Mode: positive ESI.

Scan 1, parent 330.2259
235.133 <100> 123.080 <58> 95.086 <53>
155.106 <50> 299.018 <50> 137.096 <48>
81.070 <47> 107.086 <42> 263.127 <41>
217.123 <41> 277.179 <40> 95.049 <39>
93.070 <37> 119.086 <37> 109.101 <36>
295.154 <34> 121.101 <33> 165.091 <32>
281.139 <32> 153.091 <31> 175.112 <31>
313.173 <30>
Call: Tentative composition C17H32NO5+. This scan alone may not settle the call. Retention 6.9 min.

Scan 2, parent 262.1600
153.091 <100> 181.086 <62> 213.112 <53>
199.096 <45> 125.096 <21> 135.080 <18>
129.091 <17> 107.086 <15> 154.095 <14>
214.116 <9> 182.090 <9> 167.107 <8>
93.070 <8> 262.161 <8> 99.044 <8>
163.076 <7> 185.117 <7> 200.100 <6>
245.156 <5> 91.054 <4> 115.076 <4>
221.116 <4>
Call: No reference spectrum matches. No confident formula. Retention 7.1 min.

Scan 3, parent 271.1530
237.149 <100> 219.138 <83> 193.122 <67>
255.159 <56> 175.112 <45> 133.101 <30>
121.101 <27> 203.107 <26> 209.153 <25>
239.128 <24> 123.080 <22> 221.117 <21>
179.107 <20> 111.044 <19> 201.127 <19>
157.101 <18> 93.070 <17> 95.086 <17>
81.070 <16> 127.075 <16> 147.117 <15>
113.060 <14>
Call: C14H23O5+; most likely C14H22O5 as [M+H]+. No structure assigned. This scan alone may not settle the call. Retention 7.0 min.

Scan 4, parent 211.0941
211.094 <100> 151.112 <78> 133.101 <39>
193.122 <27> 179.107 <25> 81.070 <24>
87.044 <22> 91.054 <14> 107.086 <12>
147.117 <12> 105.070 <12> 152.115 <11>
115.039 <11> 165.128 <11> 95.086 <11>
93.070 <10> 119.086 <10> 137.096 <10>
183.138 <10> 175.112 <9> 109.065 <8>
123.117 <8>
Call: Fragment formulas: 91.054 C7H7+, 87.044 C4H7O2+, 81.070 C6H9+. C9H16NaO4+; most likely C9H16O4 as [M+Na]+. No structure assigned. Retention 7.1 min.

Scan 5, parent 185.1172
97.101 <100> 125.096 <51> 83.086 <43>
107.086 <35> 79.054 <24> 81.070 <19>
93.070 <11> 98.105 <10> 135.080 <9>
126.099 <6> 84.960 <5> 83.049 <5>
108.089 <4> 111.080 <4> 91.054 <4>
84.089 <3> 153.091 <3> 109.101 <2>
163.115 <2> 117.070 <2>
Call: [M+H-H2O]+ of C10H18O4; best candidate, uncertain: COC(=O)CCCCCCCC(=O)O. Retention 7.1 min.
Possible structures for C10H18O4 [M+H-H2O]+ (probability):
- COC(=O)CCCCCCCC(=O)O (60%)
- Sebacic acid, O=C(O)CCCCCCCCC(=O)O (6%)
- not listed (34%)

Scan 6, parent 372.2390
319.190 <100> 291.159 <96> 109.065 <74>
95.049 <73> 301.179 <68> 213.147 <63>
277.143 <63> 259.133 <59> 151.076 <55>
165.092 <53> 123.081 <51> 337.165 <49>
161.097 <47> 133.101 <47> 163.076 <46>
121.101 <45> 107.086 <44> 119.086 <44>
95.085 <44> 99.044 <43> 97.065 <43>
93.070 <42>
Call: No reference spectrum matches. Ranked ion formulas (unconfirmed): C19H34NO6+ 0.48. Fragments with one fitting formula: 133.101 C10H13+, 121.101 C9H13+, 95.049 C6H7O+. Retention 6.9 min.

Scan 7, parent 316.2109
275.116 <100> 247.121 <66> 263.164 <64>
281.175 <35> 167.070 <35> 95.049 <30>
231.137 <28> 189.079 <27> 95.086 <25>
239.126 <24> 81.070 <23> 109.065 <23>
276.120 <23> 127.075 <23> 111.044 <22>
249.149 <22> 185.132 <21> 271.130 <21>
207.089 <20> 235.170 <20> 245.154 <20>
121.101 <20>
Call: Tentative composition C16H30NO5+. Retention 6.8 min.

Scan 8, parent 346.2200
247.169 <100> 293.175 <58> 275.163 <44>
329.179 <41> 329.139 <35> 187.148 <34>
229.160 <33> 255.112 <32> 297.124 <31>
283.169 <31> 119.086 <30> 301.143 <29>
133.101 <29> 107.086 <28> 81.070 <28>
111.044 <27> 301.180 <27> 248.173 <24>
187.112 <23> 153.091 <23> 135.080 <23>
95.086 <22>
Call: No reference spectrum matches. No confident formula. Fragments with one fitting formula: 133.101 C10H13+, 119.086 C9H11+, 107.086 C8H11+. Retention 7.0 min.

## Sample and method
Source given for the study: environmental samples
Instrument: Q Exactive
Preparation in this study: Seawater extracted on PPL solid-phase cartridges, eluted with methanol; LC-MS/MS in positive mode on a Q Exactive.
Material: seawater dissolved organic matter
Method: positive mode
Extract: PPL solid-phase extraction
Study: Marine DOM Hawaii K-Bay Survey
MassIVE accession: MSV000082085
